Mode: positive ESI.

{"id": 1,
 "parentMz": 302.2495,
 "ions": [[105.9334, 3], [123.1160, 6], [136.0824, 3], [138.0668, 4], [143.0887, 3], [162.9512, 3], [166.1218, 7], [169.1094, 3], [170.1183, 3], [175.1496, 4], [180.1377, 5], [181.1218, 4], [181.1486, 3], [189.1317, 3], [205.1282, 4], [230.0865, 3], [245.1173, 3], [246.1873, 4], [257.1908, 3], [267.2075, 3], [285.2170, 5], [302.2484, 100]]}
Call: Best ion formula, uncertain: C20H32NO+. Elutes at 6.6 min.

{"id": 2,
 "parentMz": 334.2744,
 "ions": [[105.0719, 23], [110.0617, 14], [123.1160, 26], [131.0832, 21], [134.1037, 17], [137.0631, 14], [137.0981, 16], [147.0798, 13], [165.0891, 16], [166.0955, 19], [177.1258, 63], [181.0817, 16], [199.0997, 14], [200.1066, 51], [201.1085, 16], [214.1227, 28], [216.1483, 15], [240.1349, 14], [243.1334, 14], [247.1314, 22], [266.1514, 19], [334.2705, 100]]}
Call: Best ion formula, uncertain: C21H36NO2+. Much of the strong signal is not assigned to this ion. Elutes at 6.9 min.

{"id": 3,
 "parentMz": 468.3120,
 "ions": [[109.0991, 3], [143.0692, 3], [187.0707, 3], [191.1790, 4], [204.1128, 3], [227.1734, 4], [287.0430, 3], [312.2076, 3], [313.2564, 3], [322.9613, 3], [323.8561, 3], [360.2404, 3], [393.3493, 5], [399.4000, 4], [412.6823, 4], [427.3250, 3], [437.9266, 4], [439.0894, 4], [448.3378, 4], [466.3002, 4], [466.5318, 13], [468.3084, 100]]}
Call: Best ion formula, uncertain: C27H43NNaO4+. This ion alone may not settle the call. Elutes at 7.4 min.

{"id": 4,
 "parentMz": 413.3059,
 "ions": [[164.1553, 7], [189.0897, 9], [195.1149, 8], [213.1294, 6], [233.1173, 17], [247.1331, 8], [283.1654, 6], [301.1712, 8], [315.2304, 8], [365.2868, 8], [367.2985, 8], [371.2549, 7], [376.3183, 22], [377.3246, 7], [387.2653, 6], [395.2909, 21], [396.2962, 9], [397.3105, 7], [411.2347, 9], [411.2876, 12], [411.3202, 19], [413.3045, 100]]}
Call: Best ion formula, uncertain: C27H41O3+. (p = 0.57). Elutes at 8.3 min.
Peak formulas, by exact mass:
- 413.3045 = C27H41O3+ (precursor)
- 395.2909 = C27H39O2+
- 371.2549 = C24H35O3+
- 367.2985 = C26H39O+
- 365.2868 = C26H37O+
- 315.2304 = C21H31O2+
- 247.1331 = C15H19O3+
- 233.1173 = C14H17O3+
- 213.1294 = C15H17O+
- 195.1149 = C15H15+
- 189.0897 = C12H13O2+

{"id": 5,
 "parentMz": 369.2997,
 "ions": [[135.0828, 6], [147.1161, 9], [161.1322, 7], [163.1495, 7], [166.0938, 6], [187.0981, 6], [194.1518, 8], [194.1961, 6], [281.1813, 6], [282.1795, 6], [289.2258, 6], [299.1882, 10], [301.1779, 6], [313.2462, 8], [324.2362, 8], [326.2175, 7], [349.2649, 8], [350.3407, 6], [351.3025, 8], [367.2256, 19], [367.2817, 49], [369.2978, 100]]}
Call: Best ion formula, uncertain: C22H41O4+. Elutes at 8.5 min.

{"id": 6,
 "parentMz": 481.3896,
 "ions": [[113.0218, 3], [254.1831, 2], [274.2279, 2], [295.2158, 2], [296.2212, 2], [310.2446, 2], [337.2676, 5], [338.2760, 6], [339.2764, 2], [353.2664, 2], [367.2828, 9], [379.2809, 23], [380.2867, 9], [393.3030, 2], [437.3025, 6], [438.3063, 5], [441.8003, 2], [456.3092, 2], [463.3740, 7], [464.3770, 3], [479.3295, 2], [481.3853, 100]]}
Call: Best ion formula, uncertain: C29H53O5+. This ion alone may not settle the call. (p = 0.57). Elutes at 9.3 min.
Peak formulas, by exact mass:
- 481.3853 = C29H53O5+ (precursor)
- 463.3740 = C29H51O4+
- 393.3030 = C24H41O4+
- 379.2809 = C23H39O4+
- 367.2828 = C22H39O4+
- 353.2664 = C21H37O4+
- 113.0218 = C5H5O3+

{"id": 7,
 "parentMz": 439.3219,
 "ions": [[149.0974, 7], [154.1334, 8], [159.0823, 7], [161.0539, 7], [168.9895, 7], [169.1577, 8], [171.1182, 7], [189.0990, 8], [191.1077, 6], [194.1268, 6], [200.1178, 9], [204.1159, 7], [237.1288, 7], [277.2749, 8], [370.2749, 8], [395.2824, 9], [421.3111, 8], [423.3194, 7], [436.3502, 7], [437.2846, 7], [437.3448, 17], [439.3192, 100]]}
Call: Best ion formula, uncertain: C27H44NaO3+. This ion alone may not settle the call. Elutes at 9.7 min.

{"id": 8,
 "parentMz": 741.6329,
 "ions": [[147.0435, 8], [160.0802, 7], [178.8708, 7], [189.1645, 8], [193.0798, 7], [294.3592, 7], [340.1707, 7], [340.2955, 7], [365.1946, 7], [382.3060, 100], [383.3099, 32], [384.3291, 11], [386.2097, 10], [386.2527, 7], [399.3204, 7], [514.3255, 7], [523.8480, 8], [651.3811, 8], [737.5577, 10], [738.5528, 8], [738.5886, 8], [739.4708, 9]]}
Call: Best ion formula, uncertain: C48H82N2NaO2+. This ion alone may not settle the call. (p = 0.58). Elutes at 9.8 min.
Peak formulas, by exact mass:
- 399.3204 = C25H44NaO2+
- 384.3291 = C26H42NO+
- 340.2955 = C22H39NNa+
- 189.1645 = C14H21+
- 147.0435 = C9H7O2+

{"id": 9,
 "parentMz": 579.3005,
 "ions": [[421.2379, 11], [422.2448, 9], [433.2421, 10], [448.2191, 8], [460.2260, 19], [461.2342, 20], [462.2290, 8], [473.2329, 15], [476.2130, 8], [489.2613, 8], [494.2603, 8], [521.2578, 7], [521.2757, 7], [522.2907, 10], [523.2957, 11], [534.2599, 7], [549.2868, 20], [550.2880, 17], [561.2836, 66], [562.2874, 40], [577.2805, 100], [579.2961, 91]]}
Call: C35H39N4O4+; most likely C35H38N4O4 as [M+H]+. No structure assigned. (p = 0.79). Elutes at 9.8 min.
Peak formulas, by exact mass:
- 579.2961 = C35H39N4O4+ (precursor)
- 561.2836 = C35H37N4O3+
- 549.2868 = C34H37N4O3+
- 523.2957 = C34H39N2O3+
- 521.2757 = C34H37N2O3+
- 521.2578 = C32H33N4O3+
- 489.2613 = C32H33N4O+
- 476.2130 = C34H26N3+
- 473.2329 = C31H29N4O+
- 461.2342 = C30H29N4O+
- 448.2191 = C26H30N3O4+
- 433.2421 = C29H29N4+

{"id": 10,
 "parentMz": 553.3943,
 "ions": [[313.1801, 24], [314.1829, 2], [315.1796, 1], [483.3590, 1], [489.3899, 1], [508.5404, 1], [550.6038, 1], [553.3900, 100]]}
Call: Best ion formula, uncertain: C30H58NaO5S+. (p = 0.67). Elutes at 11.7 min.
Structure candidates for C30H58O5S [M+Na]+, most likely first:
- Didodecyl 3,3'-sulphinylbispropionate, CCCCCCCCCCCCOC(=O)CC[S+]([O-])CCC(=O)OCCCCCCCCCCCC, p=0.35
- other, p=0.65

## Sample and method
Organism or sample type: Cyanobacteria
Acquired on: maXis
Preparation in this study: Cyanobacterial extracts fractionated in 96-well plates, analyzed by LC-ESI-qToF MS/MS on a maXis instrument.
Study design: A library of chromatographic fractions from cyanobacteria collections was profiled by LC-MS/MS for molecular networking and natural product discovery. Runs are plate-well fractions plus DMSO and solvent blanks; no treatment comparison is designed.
Method: LC-ESI-qToF MS/MS, maXis
Data set: Cyanobacteria
